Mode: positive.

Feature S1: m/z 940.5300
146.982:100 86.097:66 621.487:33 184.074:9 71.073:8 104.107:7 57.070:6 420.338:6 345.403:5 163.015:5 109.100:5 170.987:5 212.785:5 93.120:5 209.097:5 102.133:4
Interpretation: Small ions: 104.107 C5H14NO+, 86.097 C5H12N+, 57.070 C4H9+. Formula: undetermined. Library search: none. tR 7.2 min.

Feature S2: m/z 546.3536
104.107:100[C5H14NO+] 487.280:41[C23H45NaO7P+ loss of C3H9N] 86.097:16[C5H12N+] 146.982:16[C2H5NaO4P+] 546.353:11[C26H54NNaO7P+ precursor] 341.306:7[C21H41O3+] 488.284:5
Interpretation: C26H54NNaO7P+; most likely C26H54NO7P as [M+Na]+. No structure assigned. Class: Glycerophospholipids. Estimated probability 0.98. tR 7.2 min.

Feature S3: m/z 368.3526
309.279:100[C20H37O2+ loss of C3H9N] 368.353:43[C23H46NO2+ precursor] 310.282:11 69.070:8[C5H9+] 83.086:6[C6H11+] 95.086:4[C7H11+] 97.101:4[C7H13+]
Interpretation: Tentatively the lipid FA 18:1 ester of choline (C23H46NO2, [M]+). Estimated probability 0.65. tR 7.2 min.

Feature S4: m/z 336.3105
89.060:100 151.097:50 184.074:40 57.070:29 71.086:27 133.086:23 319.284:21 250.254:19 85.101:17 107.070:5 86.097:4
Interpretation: Neutral losses: NH3 to 319.284. Small ions: 151.097 C6H15O4+, 133.086 C6H13O3+, 89.060 C4H9O2+, 85.101 C6H13+, 71.086 C5H11+, 57.070 C4H9+. Possible markers: 133.086 (polyethylene glycol unit), 89.060 (polyethylene glycol unit). Formula: undetermined. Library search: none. tR 7.2 min.

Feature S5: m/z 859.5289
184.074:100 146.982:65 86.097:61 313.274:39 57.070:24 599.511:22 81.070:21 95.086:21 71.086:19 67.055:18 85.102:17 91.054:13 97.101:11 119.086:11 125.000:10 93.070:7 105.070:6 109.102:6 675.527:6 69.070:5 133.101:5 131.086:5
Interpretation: Small ions: 133.101 C10H13+, 131.086 C10H11+, 119.086 C9H11+, 109.102 C8H13+, 105.070 C8H9+, 97.101 C7H13+, 95.086 C7H11+, 93.070 C7H9+, 91.054 C7H7+, 86.097 C5H12N+, 85.102 C6H13+, 81.070 C6H9+, 71.086 C5H11+, 69.070 C5H9+, 67.055 C5H7+, 57.070 C4H9+. Formula: undetermined. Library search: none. tR 7.2 min.

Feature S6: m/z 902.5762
184.074:100 146.982:80[C2H5NaO4P+] 625.516:64 86.097:59[C5H12N+] 95.085:47[C7H11+] 339.291:41 81.070:38[C6H9+] 67.055:33[C5H7+] 109.101:31[C8H13+] 83.086:26[C6H11+] 93.070:17[C7H9+] 91.054:16[C7H7+] 107.086:13[C8H11+] 105.070:13[C8H9+] 57.071:13[C4H9+] 121.101:12[C9H13+] 69.070:11[C5H9+] 119.087:11[C9H11+] 131.086:10[C10H11+] 626.533:9[C35H73NNaO6+] 55.055:9[C4H7+] 79.054:8[C6H7+]
Interpretation: Tentative composition C45H86NNaO13P+. Another ion of the same compound would help confirm this. Estimated probability 0.76. tR 7.2 min.

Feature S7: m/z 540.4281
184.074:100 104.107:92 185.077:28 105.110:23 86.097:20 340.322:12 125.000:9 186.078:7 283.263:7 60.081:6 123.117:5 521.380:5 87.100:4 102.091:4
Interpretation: Small ions: 123.117 C9H15+, 104.107 C5H14NO+, 86.097 C5H12N+, 60.081 C3H10N+. Possible markers: 104.107 (choline). Formula: undetermined. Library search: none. tR 7.2 min.

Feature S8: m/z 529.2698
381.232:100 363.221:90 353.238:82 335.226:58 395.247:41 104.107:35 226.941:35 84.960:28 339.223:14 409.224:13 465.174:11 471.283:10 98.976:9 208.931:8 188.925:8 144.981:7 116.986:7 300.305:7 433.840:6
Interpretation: Neutral losses: C6H8O6 to 353.238. Small ions: 104.107 C5H14NO+. Possible markers: 104.107 (choline). Formula: undetermined. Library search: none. tR 7.1 min.

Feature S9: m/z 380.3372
89.060:100 133.086:36 195.123:29[C8H19O5+ loss of C12H27N] 71.086:29[C5H11+] 363.313:28 57.070:27[C4H9+] 331.263:21 264.268:14 85.101:14[C6H13+] 184.073:12 303.269:5
Interpretation: Tentatively 3,6,9,12-Tetraoxatetracosan-1-ol, CCCCCCCCCCCCOCCOCCOCCOCCO or a related isomer (C20H42O5, [M+NH4]+). Estimated probability 0.64. tR 7.2 min.
Ranked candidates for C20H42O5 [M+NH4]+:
- 3,6,9,12-Tetraoxatetracosan-1-ol, CCCCCCCCCCCCOCCOCCOCCOCCO: 64%
- 2-[2-[2-[2-(5-methylundecoxy)ethoxy]ethoxy]ethoxy]ethanol, CCCCCCC(C)CCCCOCCOCCOCCOCCO: 5%
- not listed: 31%

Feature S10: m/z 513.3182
341.306:100[C21H41O3+ loss of C3H9O6P] 449.197:18 57.071:12[C4H9+] 342.309:12 95.086:11[C7H11+] 71.086:11[C5H11+] 155.011:9[C3H8O5P+] 85.101:8[C6H13+] 172.953:8 98.985:6[H4O4P+] 81.070:4[C6H9+]
Interpretation: Tentatively the lipid LPG 18:0 (C24H49O9P, [M+H]+). Estimated probability 0.69. tR 7.2 min.

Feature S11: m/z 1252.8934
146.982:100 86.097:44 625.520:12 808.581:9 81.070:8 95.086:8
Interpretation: Small ions: 95.086 C7H11+, 86.097 C5H12N+, 81.070 C6H9+. Formula: undetermined. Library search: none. tR 7.1 min.

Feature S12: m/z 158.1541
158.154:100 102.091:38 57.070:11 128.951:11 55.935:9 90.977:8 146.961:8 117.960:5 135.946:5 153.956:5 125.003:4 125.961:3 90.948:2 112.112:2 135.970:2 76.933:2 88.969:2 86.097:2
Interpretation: C9H20NO+; most likely C9H19NO as [M+H]+. No structure assigned. tR 7.1 min.

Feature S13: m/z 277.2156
277.216:100[C18H29O2+ precursor] 234.108:74 172.952:57 95.086:46[C7H11+ loss of C11H18O2] 225.102:38 121.101:37[C9H13+ loss of C9H16O2] 81.070:33[C6H9+ loss of C12H20O2] 57.070:31[C4H9+] 109.101:30[C8H13+ loss of C10H16O2] 67.055:28[C5H7+] 135.117:28[C10H15+ loss of C8H14O2] 93.070:26[C7H9+ loss of C11H20O2] 149.133:26[C11H17+ loss of C7H12O2] 228.978:25 154.942:24 71.086:23[C5H11+] 243.113:22 190.963:20 246.990:19 107.086:18[C8H11+ loss of C10H18O2] 79.055:18[C6H7+ loss of C12H22O2] 147.117:18[C11H15+ loss of C7H14O2]
Interpretation: Tentative composition C18H29O2+. Estimated probability 0.73. tR 7.2 min.

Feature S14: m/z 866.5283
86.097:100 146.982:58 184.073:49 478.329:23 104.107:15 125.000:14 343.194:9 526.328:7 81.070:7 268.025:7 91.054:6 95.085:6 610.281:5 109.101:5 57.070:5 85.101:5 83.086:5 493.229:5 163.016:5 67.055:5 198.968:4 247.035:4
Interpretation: Small ions: 104.107 C5H14NO+, 95.085 C7H11+, 91.054 C7H7+, 86.097 C5H12N+, 81.070 C6H9+. Formula: undetermined. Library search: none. tR 7.1 min.

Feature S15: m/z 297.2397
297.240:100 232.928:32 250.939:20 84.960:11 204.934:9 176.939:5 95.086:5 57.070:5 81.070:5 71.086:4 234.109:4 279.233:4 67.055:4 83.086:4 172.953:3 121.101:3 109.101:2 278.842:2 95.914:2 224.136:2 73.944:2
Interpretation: Reads as inorganic or metal-containing ion. Estimated probability 0.80. tR 7.2 min.
